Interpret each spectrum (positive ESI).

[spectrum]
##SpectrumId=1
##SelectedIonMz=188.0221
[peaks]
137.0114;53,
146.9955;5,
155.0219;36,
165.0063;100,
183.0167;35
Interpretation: Probably not a sample metabolite as such: calcium adduct ion, CaC5H10NO4+. Estimated probability 0.95.

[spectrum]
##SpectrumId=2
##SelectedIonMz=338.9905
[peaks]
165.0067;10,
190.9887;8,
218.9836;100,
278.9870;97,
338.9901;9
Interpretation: Reads as inorganic or metal-containing ion. Estimated probability 0.80.

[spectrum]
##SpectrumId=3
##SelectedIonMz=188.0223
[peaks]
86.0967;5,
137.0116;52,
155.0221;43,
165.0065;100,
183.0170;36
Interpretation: Probably not a sample metabolite as such: calcium adduct ion, CaC5H10NO4+. Estimated probability 0.95.

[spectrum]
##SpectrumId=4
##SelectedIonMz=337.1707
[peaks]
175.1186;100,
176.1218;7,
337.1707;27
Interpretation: Likely formula C12H24N4O7 ([M+H]+, ion C12H25N4O7+). This scan alone may not settle the call. Estimated probability 0.90.
Candidates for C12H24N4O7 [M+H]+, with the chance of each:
N2-Fructopyranosylarginine, N=C(N)NCCCC(NCC1(O)OCC(O)C(O)C1O)C(=O)O: 20%
NC(N)=NCCCC(NCC(=O)C(O)C(O)C(O)CO)C(=O)O: 8%
NC(N)=NCCCC(NC1C(O)OC(CO)C(O)C1O)C(=O)O: 4%
none of these: 68%
Assigned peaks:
175.1186 C6H15N4O2+
337.1707 C12H25N4O7+ precursor

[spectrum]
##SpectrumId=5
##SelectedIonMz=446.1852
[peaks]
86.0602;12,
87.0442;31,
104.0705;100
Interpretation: Fragments with one fitting formula: 104.0705 C4H10NO2+, 87.0442 C4H7O2+, 86.0602 C4H8NO+. Tentative formulas, best first: C16H32NO13+ (score 0.17, explains 95%). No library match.

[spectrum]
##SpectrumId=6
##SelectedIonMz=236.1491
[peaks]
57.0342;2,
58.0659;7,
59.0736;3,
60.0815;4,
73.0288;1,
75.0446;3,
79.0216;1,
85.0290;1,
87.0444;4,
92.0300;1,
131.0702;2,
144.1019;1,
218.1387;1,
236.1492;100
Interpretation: Likely C[N+](C)(C)C(CCOCC(O)CO)C(=O)[O-] (C10H21NO5, [M+H]+). Estimated probability 0.76.
Candidates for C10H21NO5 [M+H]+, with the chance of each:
C[N+](C)(C)C(CCOCC(O)CO)C(=O)[O-]: 76%
none of these: 24%
Assigned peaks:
57.0342 C3H5O+
58.0659 C3H8N+
60.0815 C3H10N+ protonated trimethylamine
73.0288 C3H5O2+
75.0446 C3H7O2+
85.0290 C4H5O2+
87.0444 C4H7O2+
131.0702 C6H11O3+
144.1019 C7H14NO2+ (piece *CCC(C(=O)[O-])[N+](C)(C)C)
218.1387 C10H20NO4+
236.1492 C10H22NO5+ precursor

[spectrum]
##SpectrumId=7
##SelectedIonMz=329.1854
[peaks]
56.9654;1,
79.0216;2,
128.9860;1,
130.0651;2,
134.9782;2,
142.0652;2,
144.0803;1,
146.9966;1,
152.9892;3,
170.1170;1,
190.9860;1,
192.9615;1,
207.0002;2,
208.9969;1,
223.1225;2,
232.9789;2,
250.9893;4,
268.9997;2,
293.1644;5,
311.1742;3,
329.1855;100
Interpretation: Best ion formula, uncertain: C19H25N2O3+. This scan alone may not settle the call.

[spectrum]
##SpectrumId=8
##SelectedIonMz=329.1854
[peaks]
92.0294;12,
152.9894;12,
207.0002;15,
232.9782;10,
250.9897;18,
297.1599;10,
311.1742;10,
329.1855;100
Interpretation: Best ion formula, uncertain: C19H25N2O3+. This scan alone may not settle the call.

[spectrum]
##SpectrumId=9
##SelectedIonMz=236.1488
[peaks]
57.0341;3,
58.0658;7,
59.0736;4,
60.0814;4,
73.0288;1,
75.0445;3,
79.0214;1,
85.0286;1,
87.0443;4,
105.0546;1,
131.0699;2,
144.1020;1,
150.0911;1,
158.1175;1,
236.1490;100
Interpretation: Likely C[N+](C)(C)C(CCOCC(O)CO)C(=O)[O-] (C10H21NO5, [M+H]+). Estimated probability 0.76.
Candidates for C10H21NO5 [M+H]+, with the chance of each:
C[N+](C)(C)C(CCOCC(O)CO)C(=O)[O-]: 76%
none of these: 24%
Assigned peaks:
57.0341 C3H5O+
58.0658 C3H8N+
60.0814 C3H10N+ protonated trimethylamine
73.0288 C3H5O2+
75.0445 C3H7O2+
85.0286 C4H5O2+
87.0443 C4H7O2+
105.0546 C4H9O3+ (piece *COCC(O)CO)
131.0699 C6H11O3+
144.1020 C7H14NO2+ (piece *CCC(C(=O)[O-])[N+](C)(C)C)
150.0911 C9H12NO+
158.1175 C8H16NO2+
236.1490 C10H22NO5+ precursor

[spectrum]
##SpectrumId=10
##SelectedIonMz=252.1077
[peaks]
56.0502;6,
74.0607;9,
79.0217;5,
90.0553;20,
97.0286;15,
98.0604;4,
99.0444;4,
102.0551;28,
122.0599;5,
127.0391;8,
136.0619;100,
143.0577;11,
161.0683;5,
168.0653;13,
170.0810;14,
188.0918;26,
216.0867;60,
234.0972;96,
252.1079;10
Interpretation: Composition C9H18NO7+; not identified further. This ion alone may not settle the call. Estimated probability 0.98.
Assigned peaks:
56.0502 C3H6N+
74.0607 C3H8NO+
90.0553 C3H8NO2+
97.0286 C5H5O2+
98.0604 C5H8NO+
99.0444 C5H7O2+
102.0551 C4H8NO2+
122.0599 C7H8NO+
127.0391 C6H7O3+
168.0653 C8H10NO3+
170.0810 C8H12NO3+
188.0918 C8H14NO4+
216.0867 C9H14NO5+
234.0972 C9H16NO6+
252.1079 C9H18NO7+ precursor

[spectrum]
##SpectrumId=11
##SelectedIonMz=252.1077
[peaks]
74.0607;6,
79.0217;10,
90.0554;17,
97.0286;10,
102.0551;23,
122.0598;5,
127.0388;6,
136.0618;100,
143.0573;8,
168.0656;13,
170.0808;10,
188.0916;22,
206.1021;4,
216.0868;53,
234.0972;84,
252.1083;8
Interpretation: Composition C9H18NO7+; not identified further. This ion alone may not settle the call. Estimated probability 0.97.
Assigned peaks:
74.0607 C3H8NO+
90.0554 C3H8NO2+
97.0286 C5H5O2+
102.0551 C4H8NO2+
122.0598 C7H8NO+
127.0388 C6H7O3+
168.0656 C8H10NO3+
170.0808 C8H12NO3+
188.0916 C8H14NO4+
206.1021 C8H16NO5+
216.0868 C9H14NO5+
234.0972 C9H16NO6+
252.1083 C9H18NO7+ precursor

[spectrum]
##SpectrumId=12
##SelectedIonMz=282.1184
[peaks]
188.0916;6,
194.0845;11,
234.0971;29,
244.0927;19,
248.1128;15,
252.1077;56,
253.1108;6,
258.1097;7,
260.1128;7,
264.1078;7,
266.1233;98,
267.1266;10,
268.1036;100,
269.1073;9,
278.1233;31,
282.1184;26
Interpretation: Best ion formula, uncertain: C10H20NO8+. Estimated probability 0.80.
Assigned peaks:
188.0916 C8H14NO4+
234.0971 C9H16NO6+
252.1077 C9H18NO7+
264.1078 C10H18NO7+
268.1036 C9H18NO8+
282.1184 C10H20NO8+ precursor

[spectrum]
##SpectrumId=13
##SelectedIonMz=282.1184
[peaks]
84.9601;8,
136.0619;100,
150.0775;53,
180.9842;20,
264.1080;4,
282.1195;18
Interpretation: Best ion formula, uncertain: C10H20NO8+. This scan alone may not settle the call.

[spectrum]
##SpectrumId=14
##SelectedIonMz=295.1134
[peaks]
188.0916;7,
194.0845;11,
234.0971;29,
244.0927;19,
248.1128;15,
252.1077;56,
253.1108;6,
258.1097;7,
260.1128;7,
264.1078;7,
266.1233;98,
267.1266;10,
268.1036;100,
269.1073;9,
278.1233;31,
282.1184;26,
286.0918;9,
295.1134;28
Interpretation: Composition C10H19N2O8+; not identified further. This scan alone may not settle the call.

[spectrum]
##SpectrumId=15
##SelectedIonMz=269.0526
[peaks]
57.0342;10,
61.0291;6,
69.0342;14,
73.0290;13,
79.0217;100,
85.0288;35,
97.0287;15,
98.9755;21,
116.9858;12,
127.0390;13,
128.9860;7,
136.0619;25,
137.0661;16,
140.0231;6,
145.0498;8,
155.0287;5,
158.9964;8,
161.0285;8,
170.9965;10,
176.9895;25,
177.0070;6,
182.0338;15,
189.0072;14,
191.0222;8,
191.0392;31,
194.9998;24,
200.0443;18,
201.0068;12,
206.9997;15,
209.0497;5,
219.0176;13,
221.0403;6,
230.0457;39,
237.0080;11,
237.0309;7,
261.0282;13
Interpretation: Fragments with one fitting formula: 145.0498 C6H9O4+, 127.0390 C6H7O3+, 97.0287 C5H5O2+, 85.0288 C4H5O2+. No confident formula. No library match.

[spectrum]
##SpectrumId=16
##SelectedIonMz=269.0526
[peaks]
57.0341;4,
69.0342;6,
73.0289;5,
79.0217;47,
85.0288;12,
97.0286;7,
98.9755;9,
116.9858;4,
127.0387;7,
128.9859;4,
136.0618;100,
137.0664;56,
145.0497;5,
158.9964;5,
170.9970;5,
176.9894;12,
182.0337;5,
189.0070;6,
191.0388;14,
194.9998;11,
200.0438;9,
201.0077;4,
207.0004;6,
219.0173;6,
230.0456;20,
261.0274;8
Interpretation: Fragments with one fitting formula: 127.0387 C6H7O3+, 97.0286 C5H5O2+, 85.0288 C4H5O2+, 73.0289 C3H5O2+. No confident formula. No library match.
